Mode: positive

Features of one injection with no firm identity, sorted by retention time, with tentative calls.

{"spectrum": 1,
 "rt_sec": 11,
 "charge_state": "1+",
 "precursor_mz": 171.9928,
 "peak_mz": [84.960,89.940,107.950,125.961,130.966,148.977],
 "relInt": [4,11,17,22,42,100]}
Likely inorganic or metal-containing ion.

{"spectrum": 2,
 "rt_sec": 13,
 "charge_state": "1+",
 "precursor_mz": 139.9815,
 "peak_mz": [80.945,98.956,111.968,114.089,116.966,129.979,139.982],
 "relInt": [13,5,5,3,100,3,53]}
Likely inorganic or metal-containing ion.

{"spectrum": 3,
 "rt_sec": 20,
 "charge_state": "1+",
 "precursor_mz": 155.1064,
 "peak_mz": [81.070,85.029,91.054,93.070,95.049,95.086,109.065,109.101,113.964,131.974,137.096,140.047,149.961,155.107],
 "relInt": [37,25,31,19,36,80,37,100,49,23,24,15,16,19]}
Neutral losses: H2O to 137.096, CH2O2 to 109.101, C2H6O to 109.065, C2H4O2 to 95.086. Fragments: 109.101 C8H13+, 109.065 C7H9O+, 95.086 C7H11+, 95.049 C6H7O+, 91.054 C7H7+, 81.070 C6H9+. C9H15O2+; most likely C9H14O2 as [M+H]+. No structure assigned.
Possible structures for C9H14O2 [M+H]+ (probability): 4-Oxo-2-nonenal, CCCCCC(=O)C=CC=O: 0.06; 5-pentyl-3H-furan-2-one, CCCCCC1=CCC(=O)O1: 0.06; 2-propan-2-ylcyclohexane-1,4-dione, CC(C)C1CC(=O)CCC1=O: 0.03; not listed: 0.85

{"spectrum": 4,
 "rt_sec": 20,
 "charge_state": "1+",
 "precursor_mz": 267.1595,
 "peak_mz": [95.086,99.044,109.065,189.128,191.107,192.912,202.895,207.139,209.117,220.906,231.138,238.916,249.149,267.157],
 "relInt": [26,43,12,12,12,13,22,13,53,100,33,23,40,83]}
Neutral losses: H2O to 249.149, 2 H2O to 231.138, C2H4O2 to 207.139. By mass alone: 95.086 C7H11+.

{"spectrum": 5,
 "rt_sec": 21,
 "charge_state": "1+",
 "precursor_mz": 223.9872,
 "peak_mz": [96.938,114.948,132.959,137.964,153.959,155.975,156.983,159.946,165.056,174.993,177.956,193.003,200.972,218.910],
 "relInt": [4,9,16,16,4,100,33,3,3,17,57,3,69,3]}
Likely inorganic or metal-containing ion.

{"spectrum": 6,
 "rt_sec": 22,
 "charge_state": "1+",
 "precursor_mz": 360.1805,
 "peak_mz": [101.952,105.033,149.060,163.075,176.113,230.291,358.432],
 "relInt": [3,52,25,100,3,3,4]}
Best ion formula, uncertain: C20H26NO5+.
Possible structures for C20H22O5 [M+NH4]+ (probability): Di(propylene glycol) dibenzoate, CC(COCC(C)OC(=O)c1ccccc1)OC(=O)c1ccccc1: 0.29; 2-(2-benzoyloxypropoxy)propyl benzoate, CC(COC(=O)c1ccccc1)OCC(C)OC(=O)c1ccccc1: 0.19; 2-(1-benzoyloxypropan-2-yloxy)propyl benzoate, CC(COC(=O)c1ccccc1)OC(C)COC(=O)c1ccccc1: 0.06; 3-(3-benzoyloxypropoxy)propyl benzoate, O=C(OCCCOCCCOC(=O)c1ccccc1)c1ccccc1: 0.04; not listed: 0.42

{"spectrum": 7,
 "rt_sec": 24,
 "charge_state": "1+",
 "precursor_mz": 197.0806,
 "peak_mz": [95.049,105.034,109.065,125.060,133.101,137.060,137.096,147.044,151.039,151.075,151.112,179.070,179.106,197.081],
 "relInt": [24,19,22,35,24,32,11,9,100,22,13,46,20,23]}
Neutral losses: H2O to 179.070, CH2O2 to 151.075, C2H6O to 151.039, C2H4O2 to 137.060. [M+H]+ of C10H12O4; a weak lead is beta-Hydroxypropiovanillone, COc1cc(C(=O)CCO)ccc1O or something close to it. Likely class: Organooxygen compounds.
Possible structures for C10H12O4 [M+H]+ (probability): beta-Hydroxypropiovanillone, COc1cc(C(=O)CCO)ccc1O: 0.33; 3-hydroxy-1-(3-hydroxy-4-methoxyphenyl)propan-1-one, COc1ccc(C(=O)CCO)cc1O: 0.03; not listed: 0.64

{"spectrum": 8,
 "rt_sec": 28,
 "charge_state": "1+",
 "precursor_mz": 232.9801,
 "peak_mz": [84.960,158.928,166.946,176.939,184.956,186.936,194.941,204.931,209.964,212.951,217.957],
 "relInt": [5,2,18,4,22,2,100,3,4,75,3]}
Likely inorganic or metal-containing ion.

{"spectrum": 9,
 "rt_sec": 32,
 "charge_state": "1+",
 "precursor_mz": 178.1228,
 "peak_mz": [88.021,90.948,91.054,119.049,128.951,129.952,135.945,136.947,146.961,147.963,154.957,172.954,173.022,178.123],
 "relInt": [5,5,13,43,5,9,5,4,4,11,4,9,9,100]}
Neutral losses: C3H9N to 119.049. The ion is C11H16NO+.

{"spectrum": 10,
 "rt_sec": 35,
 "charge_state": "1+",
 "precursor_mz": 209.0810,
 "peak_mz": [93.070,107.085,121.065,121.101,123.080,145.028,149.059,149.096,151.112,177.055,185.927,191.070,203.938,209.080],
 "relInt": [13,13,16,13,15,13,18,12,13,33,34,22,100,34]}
Neutral losses: H2O to 191.070, CH4O to 177.055, C2H4O2 to 149.059, C3H2O3 to 123.080. The ion is C11H13O4+.
Possible structures (probability): Sinapaldehyde, COc1cc(C=CC=O)cc(OC)c1O as [M+H]+: 0.08; Genipin, COC(=O)C1=COC(O)C2C(CO)=CCC12 as [M+H-H2O]+: 0.08; not listed: 0.84

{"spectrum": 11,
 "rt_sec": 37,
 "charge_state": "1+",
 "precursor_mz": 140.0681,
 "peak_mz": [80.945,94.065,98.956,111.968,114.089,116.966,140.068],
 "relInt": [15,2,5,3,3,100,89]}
Likely inorganic or metal-containing ion.

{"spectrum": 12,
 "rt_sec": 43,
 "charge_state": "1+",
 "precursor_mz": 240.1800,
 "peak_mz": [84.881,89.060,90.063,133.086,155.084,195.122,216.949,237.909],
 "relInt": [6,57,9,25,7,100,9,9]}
Neutral losses: C2H7N to 195.122. Tentatively 3,6,9,12-Tetraoxatetradecan-1-ol, CCOCCOCCOCCOCCO (C10H22O5, [M+NH4]+).
Possible structures for C10H22O5 [M+NH4]+ (probability): 3,6,9,12-Tetraoxatetradecan-1-ol, CCOCCOCCOCCOCCO: 0.60; not listed: 0.40

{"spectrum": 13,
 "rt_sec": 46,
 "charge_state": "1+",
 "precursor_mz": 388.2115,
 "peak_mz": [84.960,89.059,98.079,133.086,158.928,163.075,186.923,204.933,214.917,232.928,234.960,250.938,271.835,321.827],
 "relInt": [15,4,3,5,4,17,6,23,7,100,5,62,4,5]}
Best ion formula, uncertain: C22H30NO5+. The call may need more than this one scan. Much of the strong signal is not assigned to this ion.

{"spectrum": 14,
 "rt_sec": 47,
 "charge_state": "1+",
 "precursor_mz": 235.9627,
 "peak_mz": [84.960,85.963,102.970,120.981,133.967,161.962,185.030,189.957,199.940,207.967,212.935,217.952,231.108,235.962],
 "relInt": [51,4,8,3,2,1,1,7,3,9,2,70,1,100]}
Likely inorganic or metal-containing ion.

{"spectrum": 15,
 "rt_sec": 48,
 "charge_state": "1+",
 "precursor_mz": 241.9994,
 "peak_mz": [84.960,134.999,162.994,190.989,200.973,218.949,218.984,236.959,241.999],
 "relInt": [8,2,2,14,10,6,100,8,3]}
Likely inorganic or metal-containing ion.

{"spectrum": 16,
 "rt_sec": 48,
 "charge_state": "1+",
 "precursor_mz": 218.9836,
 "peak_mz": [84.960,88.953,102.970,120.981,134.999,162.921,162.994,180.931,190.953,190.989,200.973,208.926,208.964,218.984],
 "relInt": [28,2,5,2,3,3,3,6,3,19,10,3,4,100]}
Likely inorganic or metal-containing ion.

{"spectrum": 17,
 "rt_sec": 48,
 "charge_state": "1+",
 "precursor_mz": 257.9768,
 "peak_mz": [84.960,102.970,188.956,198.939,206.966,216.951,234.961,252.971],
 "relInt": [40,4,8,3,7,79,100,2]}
Likely inorganic or metal-containing ion.

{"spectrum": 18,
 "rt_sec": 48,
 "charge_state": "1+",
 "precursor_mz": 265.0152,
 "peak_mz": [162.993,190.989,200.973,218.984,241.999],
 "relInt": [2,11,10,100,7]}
Likely metal adduct ion.

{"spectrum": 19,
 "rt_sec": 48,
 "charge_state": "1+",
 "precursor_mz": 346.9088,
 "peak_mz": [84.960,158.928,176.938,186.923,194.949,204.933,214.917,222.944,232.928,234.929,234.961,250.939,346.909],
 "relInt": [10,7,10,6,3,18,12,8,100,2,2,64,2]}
Likely inorganic or metal-containing ion.

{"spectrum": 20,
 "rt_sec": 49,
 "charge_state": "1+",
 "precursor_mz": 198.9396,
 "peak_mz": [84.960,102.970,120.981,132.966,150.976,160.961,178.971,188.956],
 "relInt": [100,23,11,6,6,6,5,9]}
Likely inorganic or metal-containing ion.

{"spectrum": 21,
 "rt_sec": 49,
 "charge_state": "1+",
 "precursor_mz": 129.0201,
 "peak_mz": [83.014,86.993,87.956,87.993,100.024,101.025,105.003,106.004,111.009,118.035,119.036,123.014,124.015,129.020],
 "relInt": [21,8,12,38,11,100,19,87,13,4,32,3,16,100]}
Neutral losses: H2O to 111.009, CO to 101.025, CH2O2 to 83.014.

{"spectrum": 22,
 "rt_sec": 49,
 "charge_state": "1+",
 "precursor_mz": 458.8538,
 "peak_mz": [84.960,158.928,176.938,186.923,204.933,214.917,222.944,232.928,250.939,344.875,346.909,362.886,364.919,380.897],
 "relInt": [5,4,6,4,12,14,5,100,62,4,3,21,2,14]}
Likely inorganic or metal-containing ion.

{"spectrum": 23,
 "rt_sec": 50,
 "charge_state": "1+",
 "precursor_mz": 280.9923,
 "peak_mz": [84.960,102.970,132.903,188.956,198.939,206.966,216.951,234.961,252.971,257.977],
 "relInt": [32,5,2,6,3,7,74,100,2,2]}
Likely inorganic or metal-containing ion.

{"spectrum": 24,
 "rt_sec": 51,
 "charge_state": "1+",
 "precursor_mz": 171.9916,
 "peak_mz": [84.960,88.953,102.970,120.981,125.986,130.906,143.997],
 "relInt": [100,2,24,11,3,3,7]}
Likely inorganic or metal-containing ion.

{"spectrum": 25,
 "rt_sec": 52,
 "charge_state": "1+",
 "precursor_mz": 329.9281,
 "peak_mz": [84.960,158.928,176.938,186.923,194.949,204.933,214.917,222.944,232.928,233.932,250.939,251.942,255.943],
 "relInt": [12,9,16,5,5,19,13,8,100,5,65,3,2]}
Likely inorganic or metal-containing ion.

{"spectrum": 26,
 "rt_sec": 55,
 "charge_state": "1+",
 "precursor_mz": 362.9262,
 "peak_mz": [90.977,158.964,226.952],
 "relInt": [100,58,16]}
Likely salt cluster ion: C5H5O10Na6+.

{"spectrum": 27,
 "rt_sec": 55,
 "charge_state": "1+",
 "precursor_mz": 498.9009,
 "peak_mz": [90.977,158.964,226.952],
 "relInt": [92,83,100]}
Likely salt cluster ion: C7H3O10F6Na6+.

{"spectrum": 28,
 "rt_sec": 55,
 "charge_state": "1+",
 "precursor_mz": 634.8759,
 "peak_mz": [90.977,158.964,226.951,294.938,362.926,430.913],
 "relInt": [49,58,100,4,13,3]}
Likely inorganic or metal-containing ion.

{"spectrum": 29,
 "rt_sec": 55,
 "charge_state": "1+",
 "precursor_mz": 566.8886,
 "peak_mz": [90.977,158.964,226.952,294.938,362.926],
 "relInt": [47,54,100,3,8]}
Likely inorganic or metal-containing ion.
